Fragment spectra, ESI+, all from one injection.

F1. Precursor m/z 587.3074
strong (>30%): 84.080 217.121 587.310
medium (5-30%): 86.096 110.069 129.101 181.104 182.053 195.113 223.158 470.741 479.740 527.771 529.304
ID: By mass alone: 86.096 C5H12N+, 84.080 C5H10N+. Retention time: 102 s.

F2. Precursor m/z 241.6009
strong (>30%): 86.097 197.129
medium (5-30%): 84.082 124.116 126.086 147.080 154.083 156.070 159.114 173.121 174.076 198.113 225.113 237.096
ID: No confident match or formula. Retention time: 84 s.

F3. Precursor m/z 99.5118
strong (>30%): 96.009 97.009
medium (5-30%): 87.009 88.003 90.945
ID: No annotation. Retention time: 702 s.

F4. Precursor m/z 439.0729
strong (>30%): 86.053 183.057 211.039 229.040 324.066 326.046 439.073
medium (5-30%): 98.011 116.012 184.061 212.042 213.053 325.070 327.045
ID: Candidate ion formulas, none certain: C23H14F3N2O2S+, score 0.51. Top candidate: [M+H]+ of C23H13F3N2O2S. Retention time: 159 s.

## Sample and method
Source: Escherichia coli
Acquired on: maXis 4G
Run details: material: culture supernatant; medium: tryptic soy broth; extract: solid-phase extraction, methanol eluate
Project: AMG Bloom Attack
